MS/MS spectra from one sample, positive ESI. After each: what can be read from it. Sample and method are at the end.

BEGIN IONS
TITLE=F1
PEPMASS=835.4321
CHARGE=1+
127.087 9 C6H11N2O+
155.082 10 C7H11N2O2+
171.076 3
183.150 3
195.149 2
212.103 2
213.123 5 C10H17N2O3+
244.129 12 C10H18N3O4+
250.119 2
250.155 4
263.139 3
268.129 6 C12H18N3O4+
301.151 3
325.151 6 C14H21N4O5+
325.187 3
339.166 3
376.234 2
394.245 9
404.229 3
414.199 28
415.201 3
422.240 11
454.229 3
493.241 9
511.251 100
512.254 14
535.288 4
550.263 3
564.314 4
568.273 44 C24H38N7O9+
569.276 7
574.298 2
592.309 12
593.313 3
760.399 6 C35H54N9O10+ (C2H5NO2 lost)
835.431 62 precursor
END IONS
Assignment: Tentative composition C37H59N10O12+. Estimated probability 0.75. Eluted at 127 s.

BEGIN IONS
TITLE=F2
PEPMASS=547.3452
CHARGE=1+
102.055 3
102.091 3
105.102 3
110.071 5 C5H8N3+
116.071 6 C5H10NO2+
120.081 3
129.102 12
130.086 3
144.102 3
148.060 3
154.086 3
156.077 3
165.102 5 C9H13N2O+
166.086 3
175.119 3
183.113 6 C9H15N2O2+
187.108 12 C8H15N2O3+
189.087 3
201.123 65 C9H17N2O3+
202.127 5
215.139 3
227.139 3
228.143 3
229.118 4 C10H17N2O4+
243.134 100 C11H19N2O4+
244.138 9
263.139 4
273.108 3
303.240 4
304.243 4
305.218 47 C13H29N4O4+
306.222 3
361.245 6 C16H33N4O5+
401.240 7 C18H33N4O6+
443.251 10 C20H35N4O7+
547.345 50 precursor
END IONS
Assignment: [M+H]+ of C24H46N6O8; best candidate, uncertain: CC(=O)N(O)CCCCCNC(=O)CCC(=O)N(O)CCCCCNC(=O)CCC(=O)N(O)CCCCN. Class: Fatty Acyls. Estimated probability 0.51. Eluted at 131 s.
Structure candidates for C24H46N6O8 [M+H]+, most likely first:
  CC(=O)N(O)CCCCCNC(=O)CCC(=O)N(O)CCCCCNC(=O)CCC(=O)N(O)CCCCN (51%)
  not listed (49%)

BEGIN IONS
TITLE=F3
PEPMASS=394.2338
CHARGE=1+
110.071 1
115.087 1
116.071 8 C5H10NO2+
120.081 13
129.102 2
133.097 2
136.076 3
165.055 3
166.061 2
166.086 1
182.081 6 C9H12NO3+
185.165 100 C10H21N2O+
186.168 6
202.107 1
210.113 2
213.160 22 C11H21N2O2+
214.163 2
233.165 11 C14H21N2O+
234.169 1
247.129 1
256.118 2
261.160 1
281.150 3
295.166 3
END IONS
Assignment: Tentatively Val-Leu-Tyr, CC(C)CC(NC(=O)C(N)C(C)C)C(=O)NC(Cc1ccc(O)cc1)C(=O)O or a related isomer (C20H31N3O5, [M+H]+). Class: Polypeptides. Estimated probability 0.52. Eluted at 126 s.

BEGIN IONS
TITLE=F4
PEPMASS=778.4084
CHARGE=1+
116.070 2
127.087 10 C6H11N2O+
129.102 3
155.082 14 C7H11N2O2+
171.076 3
173.092 2
183.149 3
187.108 15 C8H15N2O3+
189.087 2
212.103 2
229.118 3
244.129 5 C10H18N3O4+
250.118 2
250.155 5 C13H20N3O2+
268.129 6 C12H18N3O4+
268.165 2
325.151 12
325.187 3
357.177 25
358.180 2
394.246 12
404.230 3
422.240 9
454.230 100
455.233 13
493.241 4
495.257 2
507.293 2
511.251 48 C22H35N6O8+
512.254 7
535.287 5
564.316 3
574.300 2
592.309 11 C27H42N7O8+
593.313 3
778.411 53 precursor
END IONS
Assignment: Tentative composition C35H56N9O11+. Estimated probability 0.71. Eluted at 130 s.
Structure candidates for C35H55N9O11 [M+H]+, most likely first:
  CC(C)CC(NC(=O)C1CCCN1C(=O)CN)C(=O)NCC(=O)N1CCCC1C(=O)N1CC(O)CC1C(=O)NCC(=O)N1CCCC1C(=O)NC(C)C(=O)O (in silico) (11%)
  not listed (89%)

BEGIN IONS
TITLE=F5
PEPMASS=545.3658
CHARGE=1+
100.039 2
102.091 2
110.071 1
116.071 2
119.118 1
128.107 2
129.102 2
144.102 2
165.102 2
168.102 4 C9H14NO2+
183.113 3 C9H15N2O2+
185.128 18 C9H17N2O2+
187.108 1
201.123 25 C9H17N2O3+
202.127 1
227.139 35 C11H19N2O3+
228.143 2
229.119 1
243.134 28 C11H19N2O4+
244.140 2
249.072 1
267.134 7 C13H19N2O4+
303.239 78 C14H31N4O3+
304.243 7
319.234 11 C14H31N4O4+
345.250 5 C16H33N4O4+
361.245 9 C16H33N4O5+
362.156 1
367.235 2
385.245 22 C18H33N4O5+
386.248 2
401.239 2
427.255 15 C20H35N4O6+
428.257 2
443.250 1
545.366 100 precursor
END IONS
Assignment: Tentatively CC(=O)N(O)CCCCCNC(=O)CCC(=O)NCCCCCNC(=O)CCC(=O)N(O)CCCCCN or a related isomer (C25H48N6O7, [M+H]+). Class: Fatty Acyls. Estimated probability 0.52. Eluted at 128 s.
Structure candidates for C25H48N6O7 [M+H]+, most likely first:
  CC(=O)N(O)CCCCCNC(=O)CCC(=O)N(O)CCCCCNC(=O)CCC(=O)NCCCCCN (15%)
  CC(=O)NCCCCCNC(=O)CCC(=O)N(O)CCCCCNC(=O)CCC(=O)N(O)CCCCCN (8%)
  CC(=O)N(O)CCCCCNC(=O)CCC(=O)NCCCCCNC(=O)CCC(=O)N(O)CCCCCN (5%)
  not listed (72%)

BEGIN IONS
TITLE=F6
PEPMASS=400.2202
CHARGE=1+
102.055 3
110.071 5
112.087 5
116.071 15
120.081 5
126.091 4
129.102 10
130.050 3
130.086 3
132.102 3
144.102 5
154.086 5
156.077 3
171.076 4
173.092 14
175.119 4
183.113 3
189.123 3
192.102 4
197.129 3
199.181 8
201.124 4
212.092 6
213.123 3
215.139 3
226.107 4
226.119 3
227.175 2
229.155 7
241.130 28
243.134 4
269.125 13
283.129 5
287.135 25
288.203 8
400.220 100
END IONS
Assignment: By mass alone: 173.092 C7H13N2O3+, 171.076 C7H11N2O3+, 156.077 C6H10N3O2+, 154.086 C8H12NO2+, 144.102 C7H14NO2+, 132.102 C6H14NO2+, 130.086 C6H12NO2+, 130.050 C5H8NO3+, 126.091 C7H12NO+, 116.071 C5H10NO2+, 112.087 C5H10N3+, 110.071 C5H8N3+, 102.055 C4H8NO2+. Often a marker: 110.071 (histidine immonium); isomers are possible. Eluted at 130 s.

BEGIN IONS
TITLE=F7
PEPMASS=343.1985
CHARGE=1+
110.071 2 C5H8N3+
115.087 2 C5H11N2O+
116.071 24 C5H10NO2+
117.074 2
120.081 2
129.102 3
132.102 2 C6H14NO2+
154.086 2 C8H12NO2+
184.108 2 C8H14N3O2+
185.093 2 C8H13N2O3+
185.129 4 C9H17N2O2+
199.181 22 C11H23N2O+
200.139 2 C9H18N3O2+
200.184 5
201.124 1 C9H17N2O3+
209.129 2 C11H17N2O2+
210.092 2 C14H12NO+
227.139 2 C11H19N2O3+
227.176 5 C12H23N2O2+
228.171 6 C11H22N3O2+
229.155 1 C11H21N2O3+
230.114 2 C9H16N3O4+
251.139 2 C13H19N2O3+ (C2H8N2O2 lost)
254.150 15 C12H20N3O3+ (C3H7NO2 lost)
255.134 3 C12H19N2O4+ (C3H8N2O lost)
270.076 4
272.161 12 C12H22N3O4+ (C3H5NO lost)
275.070 5
297.145 4 C14H21N2O5+ (CH6N2 lost)
297.193 2 C14H25N4O3+ (CH2O2 lost)
298.071 9
303.065 1
316.082 6
325.187 13 C15H25N4O4+ (H2O lost)
326.066 15
343.198 100 precursor
END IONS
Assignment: Tentative composition C15H27N4O5+. Estimated probability 0.81. Eluted at 129 s.

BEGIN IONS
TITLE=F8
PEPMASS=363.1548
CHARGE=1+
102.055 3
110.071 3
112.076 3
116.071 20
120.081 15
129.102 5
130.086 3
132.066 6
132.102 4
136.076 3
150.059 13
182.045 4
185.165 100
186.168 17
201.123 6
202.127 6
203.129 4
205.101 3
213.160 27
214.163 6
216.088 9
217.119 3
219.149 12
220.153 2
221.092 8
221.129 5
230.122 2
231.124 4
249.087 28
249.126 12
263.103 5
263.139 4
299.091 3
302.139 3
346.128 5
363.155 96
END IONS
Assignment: Tentative composition C18H23N2O6+. A better scan would help confirm this. Eluted at 129 s.

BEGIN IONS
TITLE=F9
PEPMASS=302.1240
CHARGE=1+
100.039 15 C4H6NO2+
102.091 19 C5H12NO+
114.055 12 C5H8NO2+
116.071 11 C5H10NO2+
118.086 42 C5H12NO2+
119.118 8
120.081 38
132.102 25 C6H14NO2+
139.039 38 C7H7O3+
142.086 39 C7H12NO2+
143.118 41
144.102 12 C7H14NO2+
157.050 9 C7H9O4+
158.097 11 C11H12N+
167.034 23 C8H7O4+
168.102 22 C9H14NO2+
171.113 15
182.045 10 C8H8NO4+
185.045 9 C8H9O5+
185.129 22
185.165 12
189.123 27
193.126 9
194.118 11 C11H16NO2+
201.123 27
203.139 8
210.113 7 C11H16NO3+ (C2H4O4 lost)
219.134 29
220.097 15 C12H14NO3+ (CH6O4 lost)
238.107 92 C12H16NO4+ (CH2O2 + H2O lost)
256.118 98 C12H18NO5+ (CH2O2 lost)
257.186 10
261.124 100
266.102 9 C13H16NO5+ (2 H2O lost)
267.134 10
284.113 15 C13H18NO6+ (H2O lost)
END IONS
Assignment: Ion C13H20NO7+, likely [M+H]+ of C13H19NO7; structure open. A better scan would help confirm this. Estimated probability 0.84. Eluted at 132 s.

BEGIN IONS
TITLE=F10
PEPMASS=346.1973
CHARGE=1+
110.071 2
112.076 3
116.071 2
118.086 2
120.081 10
129.102 2
132.081 10 C9H10N+
132.102 29 C6H14NO2+
141.102 2
142.086 2
143.118 10 C7H15N2O+
169.097 50 C8H13N2O2+
170.101 2
183.113 5 C9H15N2O2+
185.165 6 C10H21N2O+
187.108 100 C8H15N2O3+
187.144 2
188.111 5
201.124 30 C9H17N2O3+
201.138 21 C13H17N2+
202.128 1
202.142 2
211.108 1
212.092 6 C10H14NO4+
213.160 1
215.103 82 C9H15N2O4+
216.106 5
229.118 16 C10H17N2O4+
229.134 9 C14H17N2O+
233.113 3
247.129 70 C10H19N2O5+ (C5H9NO lost)
248.133 4
249.124 16 C13H17N2O3+ (C2H11NO3 lost)
257.129 10 C15H17N2O2+ (H11NO4 lost)
282.182 3
305.150 5
END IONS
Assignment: Tentatively Ile-Asp-Val, CCC(C)C(N)C(=O)NC(CC(=O)O)C(=O)NC(C(=O)O)C(C)C or a related isomer (C15H27N3O6, [M+H]+). Class: Polypeptides. Estimated probability 0.51. Eluted at 124 s.

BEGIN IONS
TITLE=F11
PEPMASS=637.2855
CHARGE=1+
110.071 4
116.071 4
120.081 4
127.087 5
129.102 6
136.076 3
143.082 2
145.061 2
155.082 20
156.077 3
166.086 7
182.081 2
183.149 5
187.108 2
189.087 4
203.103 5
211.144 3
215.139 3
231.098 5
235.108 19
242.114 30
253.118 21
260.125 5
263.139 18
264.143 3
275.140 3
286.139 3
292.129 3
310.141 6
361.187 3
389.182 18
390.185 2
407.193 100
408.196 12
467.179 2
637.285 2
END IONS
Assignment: By mass alone: 155.082 C7H11N2O2+, 127.087 C6H11N2O+. Eluted at 127 s.

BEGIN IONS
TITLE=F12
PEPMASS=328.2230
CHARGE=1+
116.071 14 C5H10NO2+
118.086 1
120.081 2
126.055 1
129.102 1
140.071 1
166.086 1
169.134 32 C9H17N2O+
170.137 1
183.149 34 C10H19N2O+
184.153 3
185.165 8 C10H21N2O+
197.129 17 C10H17N2O2+
198.132 1
211.108 1
211.144 21 C11H19N2O2+
212.148 2
213.160 2
215.139 100 C10H19N2O3+
216.143 6
229.155 16 C11H21N2O3+ (C5H9NO lost)
230.158 1
231.171 5 C11H23N2O3+ (C5H7NO lost)
282.098 2
328.223 15 precursor
END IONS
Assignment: Tentatively CCC(C)C(NC(=O)C1CCCN1C(=O)C(N)C(C)C)C(=O)O or a related isomer (C16H29N3O4, [M+H]+). Estimated probability 0.52. Eluted at 126 s.
Structure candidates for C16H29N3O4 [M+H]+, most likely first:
  Ile-Pro-Val, CCC(C)C(N)C(=O)N1CCCC1C(=O)NC(C(=O)O)C(C)C (28%)
  Leu-Pro-Val, CC(C)CC(N)C(=O)N1CCCC1C(=O)NC(C(=O)O)C(C)C (14%)
  Diprotin B, CC(C)CC(NC(=O)C1CCCN1C(=O)C(N)C(C)C)C(=O)O (8%)
  CCC(C)C(NC(=O)C1CCCN1C(=O)C(N)C(C)C)C(=O)O (6%)
  not listed (44%)

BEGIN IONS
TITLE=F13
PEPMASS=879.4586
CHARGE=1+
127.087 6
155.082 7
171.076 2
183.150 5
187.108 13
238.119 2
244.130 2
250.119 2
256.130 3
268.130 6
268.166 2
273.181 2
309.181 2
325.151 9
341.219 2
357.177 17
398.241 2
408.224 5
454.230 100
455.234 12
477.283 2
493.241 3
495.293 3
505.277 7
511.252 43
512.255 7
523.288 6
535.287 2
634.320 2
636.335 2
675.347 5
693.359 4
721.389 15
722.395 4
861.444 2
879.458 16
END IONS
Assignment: By mass alone: 155.082 C7H11N2O2+, 127.087 C6H11N2O+. Eluted at 133 s.

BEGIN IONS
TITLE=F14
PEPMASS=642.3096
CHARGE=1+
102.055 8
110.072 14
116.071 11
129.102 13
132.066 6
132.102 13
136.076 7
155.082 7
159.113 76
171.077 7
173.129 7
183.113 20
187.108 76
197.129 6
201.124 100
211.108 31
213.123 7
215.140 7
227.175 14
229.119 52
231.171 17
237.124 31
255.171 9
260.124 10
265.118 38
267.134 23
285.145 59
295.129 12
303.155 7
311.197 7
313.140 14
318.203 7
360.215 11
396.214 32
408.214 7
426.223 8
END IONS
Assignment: By mass alone: 173.129 C8H17N2O2+, 171.077 C7H11N2O3+, 159.113 C7H15N2O2+, 155.082 C7H11N2O2+, 136.076 C8H10NO+, 132.102 C6H14NO2+, 132.066 C5H10NO3+, 116.071 C5H10NO2+, 110.072 C5H8N3+, 102.055 C4H8NO2+. Eluted at 133 s.

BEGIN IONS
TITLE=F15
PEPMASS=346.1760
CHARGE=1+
116.071 5 C5H10NO2+
120.081 38
129.102 4
132.081 42 C9H10N+
132.102 17 C6H14NO2+
142.123 8 C8H16NO+
143.118 6 C7H15N2O+
152.107 4 C9H14NO+
169.097 22 C8H13N2O2+
169.134 4 C9H17N2O+
183.113 4 C9H15N2O2+
185.165 100
186.168 5
187.108 67 C8H15N2O3+
187.144 22 C9H19N2O2+
188.071 9 C11H10NO2+
197.129 4
201.124 26 C9H17N2O3+
201.139 83 C13H17N2+
202.142 7
205.097 5 C11H13N2O2+
212.092 5 C10H14NO4+
213.160 27
215.103 38 C9H15N2O4+
215.139 17 C10H19N2O3+
229.119 11 C10H17N2O4+
229.134 39 C14H17N2O+
233.113 14
233.150 14
247.129 31
249.124 66 C13H17N2O3+ (C5H7NO lost)
250.127 6
257.129 39 C15H17N2O2+ (C3H7NO2 lost)
258.132 4
328.166 6 C18H22N3O3+ (H2O lost)
346.176 33 precursor
END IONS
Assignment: Tentative composition C18H24N3O4+. Another ion of the same compound would help confirm this. Estimated probability 0.78. Eluted at 125 s.

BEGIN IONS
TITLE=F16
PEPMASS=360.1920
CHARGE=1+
102.055 4 C4H8NO2+
116.071 16 C5H10NO2+
118.086 1
120.081 7
126.055 3
132.102 2
148.060 2
150.058 1
166.086 1
167.118 1
183.113 3
185.165 13 C10H21N2O+
195.113 2
197.128 2
201.123 18 C9H17N2O3+
213.124 2
213.160 4
215.139 2
216.087 2
217.134 100 C13H17N2O+
218.137 7
229.118 11 C10H17N2O4+
242.066 2
243.134 7 C11H19N2O4+
244.082 1
245.129 33 C14H17N2O2+
246.132 2
247.111 1
247.129 4
263.139 51 C14H19N2O3+ (C5H7NO lost)
264.143 4
313.139 1
360.192 20 precursor
END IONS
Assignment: Tentatively Pro-Pro-Phe, O=C(O)C(Cc1ccccc1)NC(=O)C1CCCN1C(=O)C1CCCN1 or a related isomer (C19H25N3O4, [M+H]+). Class: Polypeptides. Estimated probability 0.53. Eluted at 132 s.
Structure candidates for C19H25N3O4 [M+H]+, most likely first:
  Pro-Pro-Phe, O=C(O)C(Cc1ccccc1)NC(=O)C1CCCN1C(=O)C1CCCN1 (53%)
  Pro-Phe-Pro, O=C(NC(Cc1ccccc1)C(=O)N1CCCC1C(=O)O)C1CCCN1 (7%)
  Phe-Pro-Pro, NC(Cc1ccccc1)C(=O)N1CCCC1C(=O)N1CCCC1C(=O)O (3%)
  not listed (37%)

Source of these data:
Source: Streptomyces sp. YR375
Acquired on: Q Exactive
Extract: methanol-water (1:1)
Medium: R2A
Method: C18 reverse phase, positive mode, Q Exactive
Material: culture supernatant
Strain: Streptomyces sp. YR375
Dataset: Populus trees 153 microbial isolates
MassIVE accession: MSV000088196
